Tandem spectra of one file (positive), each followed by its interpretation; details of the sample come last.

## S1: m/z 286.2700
(86.0598,196)(C4H8NO+)  (100.0753,99)(C5H10NO+)  (268.2623,999)(C17H34NO+ (loss of H2O))
Best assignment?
C17H36NO2+; most likely C17H35NO2 as [M+H]+. No structure assigned. tR 561 s.

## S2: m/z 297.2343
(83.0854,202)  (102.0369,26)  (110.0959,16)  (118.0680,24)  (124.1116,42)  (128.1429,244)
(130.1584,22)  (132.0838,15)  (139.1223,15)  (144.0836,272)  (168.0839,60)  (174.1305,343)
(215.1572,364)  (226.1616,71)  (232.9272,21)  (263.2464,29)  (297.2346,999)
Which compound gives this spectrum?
Formula candidates: C17H33N2S+, score 0.57. The first would be C17H32N2S as [M+H]+. If C17H33N2S+: peaks explained: 263.2464 C17H31N2+, 226.1616 C13H24NS+, 215.1572 C11H23N2S+, 174.1305 C9H20NS+, 168.0839 C9H14NS+, 144.0836 C7H14NS+, 139.1223 C8H15N2+, 132.0838 C6H14NS+, 130.1584 C8H20N+, 128.1429 C8H18N+, 124.1116 C8H14N+, 118.0680 C5H12NS+, 110.0959 C7H12N+, 102.0369 C4H8NS+, 83.0854 C6H11+. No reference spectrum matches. tR 556 s.

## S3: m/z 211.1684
(79.0541,103)(C6H7+)  (81.0697,469)(C6H9+)  (83.0490,49)(C5H7O+)  (83.0853,362)(C6H11+)  (85.0645,77)(C5H9O+)  (91.0539,149)(C7H7+)
(93.0695,216)(C7H9+)  (95.0851,999)(C7H11+)  (97.0644,155)(C6H9O+)  (97.1008,327)(C7H13+)  (99.0798,43)(C6H11O+)  (105.0694,152)(C8H9+)
(107.0850,143)(C8H11+)  (109.1007,619)(C8H13+)  (111.0799,128)(C7H11O+)  (111.1165,45)(C8H15+)  (119.0850,359)  (121.1006,90)(C9H13+ (loss of C4H10O2))
(123.0798,75)(C8H11O+ (loss of C5H12O))  (123.1162,51)(C9H15+ (loss of C4H8O2))  (133.1006,388)(C10H13+ (loss of C3H10O2))  (135.1163,89)(C10H15+ (loss of C3H8O2))  (137.0955,121)(C9H13O+ (loss of C4H10O))  (147.1161,205)(C11H15+ (loss of C2H8O2))
(149.1319,154)(C11H17+ (loss of C2H6O2))  (151.1474,185)(C11H19+ (loss of C2H4O2))  (175.1474,883)(C13H19+ (loss of 2 H2O))  (193.1578,340)(C13H21O+ (loss of H2O))  (211.1683,225)(C13H23O2+ (precursor))
Annotation?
Probably FA 13:1;O, C13H24O3, as [M+H-H2O]+. tR 559 s.

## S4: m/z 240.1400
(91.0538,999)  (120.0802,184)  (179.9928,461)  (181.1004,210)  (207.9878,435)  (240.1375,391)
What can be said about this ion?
Fragments with one fitting formula: 120.0802 C8H10N+, 91.0538 C7H7+. Possible markers: 120.0802 (phenylalanine immonium), 91.0538 (benzyl or tropylium). No formula scored well. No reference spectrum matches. tR 545 s.

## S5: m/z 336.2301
(99.0913,75)(C5H11N2+)  (155.1537,999)(C9H19N2+)  (237.1260,124)(C9H21N2O3S+ (loss of C6H13N))  (237.2316,240)(C15H29N2+ (loss of H5NO3S))  (319.2039,344)(C15H31N2O3S+ (loss of NH3))
Annotation?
Best ion formula, uncertain: C15H34N3O3S+. tR 563 s.

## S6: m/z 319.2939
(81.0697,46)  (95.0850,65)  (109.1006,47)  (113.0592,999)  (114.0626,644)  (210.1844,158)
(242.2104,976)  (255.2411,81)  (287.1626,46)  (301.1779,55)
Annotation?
Fragments with one fitting formula: 113.0592 C6H9O2+, 95.0850 C7H11+. No formula scored well. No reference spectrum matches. tR 561 s.

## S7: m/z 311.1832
(111.0435,43)(C6H7O2+)  (153.0539,89)(C8H9O3+)  (181.0486,46)(C9H9O4+)  (191.1057,45)(C12H15O2+)  (209.1162,999)(C12H17O3+)  (237.1110,794)(C13H17O4+ (loss of C4H10O))
(255.1214,149)(C13H19O5+ (loss of C4H8))  (293.1731,68)(C17H25O4+ (loss of H2O))  (311.1837,58)(C17H27O5+ (precursor))
Annotation?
C17H27O5+; most likely C17H26O5 as [M+H]+. No structure assigned. tR 552 s.

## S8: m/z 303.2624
(81.0698,47)(C6H9+)  (95.0854,54)(C7H11+)  (107.0854,52)(C8H11+)  (109.1004,41)(C8H13+)  (161.0954,239)(C11H13O+)  (163.1471,104)(C12H19+)
(180.1740,50)  (181.1576,40)  (187.1114,50)  (226.1791,999)(C13H24NO2+ (loss of C3H11NO))  (226.1998,51)  (243.1003,94)
(257.1894,46)  (258.2049,133)(C14H28NO3+ (loss of C2H7N))  (259.1895,138)  (271.1316,56)  (285.1828,54)
Annotation?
Best ion formula, uncertain: C16H35N2O3+. tR 546 s.

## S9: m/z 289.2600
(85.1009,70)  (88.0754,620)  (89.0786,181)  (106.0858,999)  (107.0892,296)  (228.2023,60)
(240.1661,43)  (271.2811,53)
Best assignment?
Fragments with one fitting formula: 106.0858 C4H12NO2+, 88.0754 C4H10NO+, 85.1009 C6H13+. No formula scored well. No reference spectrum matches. tR 554 s.

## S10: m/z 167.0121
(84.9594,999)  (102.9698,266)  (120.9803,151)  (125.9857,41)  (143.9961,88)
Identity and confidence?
Reads as inorganic or metal-containing ion. tR 549 s.

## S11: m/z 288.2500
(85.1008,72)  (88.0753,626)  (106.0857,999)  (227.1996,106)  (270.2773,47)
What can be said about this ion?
Fragments with one fitting formula: 88.0753 C4H10NO+, 85.1008 C6H13+. No formula scored well. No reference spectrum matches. tR 553 s.

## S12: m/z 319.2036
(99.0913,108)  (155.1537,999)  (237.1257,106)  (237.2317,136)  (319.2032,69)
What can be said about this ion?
Formula candidates: C15H31N2O3S+, score 0.51. The first would be C15H30N2O3S as [M+H]+. If C15H31N2O3S+: main product ions: 237.2317 C15H29N2+, 237.1257 C9H21N2O3S+, 155.1537 C9H19N2+, 99.0913 C5H11N2+. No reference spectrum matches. tR 564 s.

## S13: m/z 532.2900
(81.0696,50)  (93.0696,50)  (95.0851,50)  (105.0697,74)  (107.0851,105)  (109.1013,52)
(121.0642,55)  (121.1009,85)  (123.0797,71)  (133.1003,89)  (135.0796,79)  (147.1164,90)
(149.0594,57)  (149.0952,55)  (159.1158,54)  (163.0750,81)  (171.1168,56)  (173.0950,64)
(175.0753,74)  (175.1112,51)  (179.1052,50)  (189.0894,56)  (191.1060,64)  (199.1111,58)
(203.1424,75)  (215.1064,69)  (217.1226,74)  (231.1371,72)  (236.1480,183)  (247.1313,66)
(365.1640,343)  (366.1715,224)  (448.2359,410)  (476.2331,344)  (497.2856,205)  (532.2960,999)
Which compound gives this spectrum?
Fragments with one fitting formula: 159.1158 C12H15+, 149.0952 C10H13O+, 147.1164 C11H15+, 135.0796 C9H11O+, 133.1003 C10H13+, 123.0797 C8H11O+, 121.1009 C9H13+, 121.0642 C8H9O+, 109.1013 C8H13+, 107.0851 C8H11+, 105.0697 C8H9+, 95.0851 C7H11+, 93.0696 C7H9+, 81.0696 C6H9+. No formula scored well. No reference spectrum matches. tR 555 s.

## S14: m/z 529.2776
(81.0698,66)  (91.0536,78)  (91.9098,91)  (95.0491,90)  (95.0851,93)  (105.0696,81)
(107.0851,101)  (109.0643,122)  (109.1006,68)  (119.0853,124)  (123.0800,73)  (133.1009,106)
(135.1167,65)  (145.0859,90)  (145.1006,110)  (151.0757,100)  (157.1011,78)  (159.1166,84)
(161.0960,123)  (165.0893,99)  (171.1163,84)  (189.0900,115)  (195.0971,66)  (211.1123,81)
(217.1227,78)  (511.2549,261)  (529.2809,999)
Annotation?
Fragments with one fitting formula: 171.1163 C13H15+, 159.1166 C12H15+, 157.1011 C12H13+, 145.1006 C11H13+, 145.0859 C7H13O3+, 135.1167 C10H15+, 133.1009 C10H13+, 123.0800 C8H11O+, 119.0853 C9H11+, 109.1006 C8H13+, 109.0643 C7H9O+, 107.0851 C8H11+, 105.0696 C8H9+, 95.0851 C7H11+, 95.0491 C6H7O+, 91.0536 C7H7+, 81.0698 C6H9+. Possible markers: 91.0536 (benzyl or tropylium). No formula scored well. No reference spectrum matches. tR 563 s.

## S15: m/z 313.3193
(100.1117,246)(C6H14N+)  (142.1584,999)(C9H20N+)  (313.3195,380)(C19H41N2O+ (precursor))
Identity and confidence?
C19H41N2O+; most likely C19H40N2O as [M+H]+. No structure assigned. tR 549 s.
Candidates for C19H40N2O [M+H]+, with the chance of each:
N,N-dibutyl-3-(dibutylamino)propanamide, CCCCN(CCCC)CCC(=O)N(CCCC)CCCC: 0.26
CCCCCN(CCCC)C(=O)CN(CCCC)CCCC (in silico): 0.07
other: 0.67

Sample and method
Source given for the study: environmental samples
Mass spectrometer: Q Exactive
Preparation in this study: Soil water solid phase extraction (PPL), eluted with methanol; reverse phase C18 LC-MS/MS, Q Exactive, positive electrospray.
Sample metadata: material: soil dissolved organic matter; method: C18 reverse phase, positive mode, Q Exactive; extract: solid phase extraction (PPL), methanol
Study: Soil DOM
MassIVE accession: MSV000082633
